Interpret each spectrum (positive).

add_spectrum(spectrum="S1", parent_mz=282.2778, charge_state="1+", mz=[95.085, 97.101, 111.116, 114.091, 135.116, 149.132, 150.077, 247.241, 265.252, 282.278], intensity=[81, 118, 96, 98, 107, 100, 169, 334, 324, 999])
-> Tentatively the lipid FA 18:1 amide (C18H35NO, [M+H]+). Confidence 0.61. Eluted at 3.5 min.
Assigned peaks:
95.085 C7H11+
97.101 C7H13+
111.116 C8H15+
114.091 C6H12NO+
135.116 C10H15+
149.132 C11H17+
247.241 C18H31+ (H2O + NH3 lost)
265.252 C18H33O+ (NH3 lost)
282.278 precursor

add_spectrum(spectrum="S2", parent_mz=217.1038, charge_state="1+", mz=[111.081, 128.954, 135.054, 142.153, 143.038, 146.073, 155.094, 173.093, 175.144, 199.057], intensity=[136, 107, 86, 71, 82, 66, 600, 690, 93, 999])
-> Ion formula probably C9H14N4NaO+. A better scan would help confirm this. Eluted at 3.6 min.

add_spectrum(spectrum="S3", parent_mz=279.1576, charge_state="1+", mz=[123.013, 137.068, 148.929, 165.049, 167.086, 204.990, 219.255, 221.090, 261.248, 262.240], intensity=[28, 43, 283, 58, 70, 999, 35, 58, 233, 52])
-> Ion formula probably C16H23O4+. A better scan would help confirm this. Much of the strong signal is not assigned to this ion. Eluted at 3.7 min.

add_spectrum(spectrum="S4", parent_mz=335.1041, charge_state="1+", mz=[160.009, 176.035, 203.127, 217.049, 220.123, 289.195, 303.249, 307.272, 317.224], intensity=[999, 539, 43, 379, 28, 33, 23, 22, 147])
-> [M+H]+ of C16H18N2O4S; probably Penicillin G, CC1(C)SC2C(NC(=O)Cc3ccccc3)C(=O)N2C1C(=O)O or a near isomer. A better scan would help confirm this. Confidence 0.80. Eluted at 3.8 min.
Assigned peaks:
217.049 C12H9O4+
Possible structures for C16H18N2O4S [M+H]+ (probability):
Penicillin G, CC1(C)SC2C(NC(=O)Cc3ccccc3)C(=O)N2C1C(=O)O (80%)
not listed (20%)

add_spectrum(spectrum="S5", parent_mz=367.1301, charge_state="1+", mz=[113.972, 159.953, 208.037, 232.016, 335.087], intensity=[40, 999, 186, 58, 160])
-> The ion is C17H23N2O5S+. A better scan would help confirm this. Much of the strong signal is not assigned to this ion. Eluted at 3.8 min.

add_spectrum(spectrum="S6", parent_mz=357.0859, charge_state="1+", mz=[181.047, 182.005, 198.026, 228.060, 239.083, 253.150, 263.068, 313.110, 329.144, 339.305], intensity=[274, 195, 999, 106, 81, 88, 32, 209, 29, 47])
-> The ion is C16H18N2NaO4S+. A better scan would help confirm this. Eluted at 3.8 min.

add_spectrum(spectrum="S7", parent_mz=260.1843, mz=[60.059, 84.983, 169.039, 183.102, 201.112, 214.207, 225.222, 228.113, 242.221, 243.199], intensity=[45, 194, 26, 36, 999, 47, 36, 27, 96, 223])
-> The ion is C13H26NO4+. A better scan would help confirm this. Confidence 0.97. Eluted at 3.9 min.
Assigned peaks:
201.112 C10H17O4+ (C3H9N lost)

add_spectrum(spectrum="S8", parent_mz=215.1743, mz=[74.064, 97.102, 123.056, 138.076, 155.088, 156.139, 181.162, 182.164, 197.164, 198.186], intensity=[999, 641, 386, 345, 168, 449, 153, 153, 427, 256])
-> The ion is C11H23N2O2+. A better scan would help confirm this. Much of the strong signal is not assigned to this ion. Eluted at 4.0 min.

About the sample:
Organism: Homo sapiens
Instrument: LTQ Orbitrap Velos
Sample: treatment: icMERS-CoV infection; time: 3 hours; material: Calu-3 2B4 cells; method: lipidomics, positive mode
Dataset: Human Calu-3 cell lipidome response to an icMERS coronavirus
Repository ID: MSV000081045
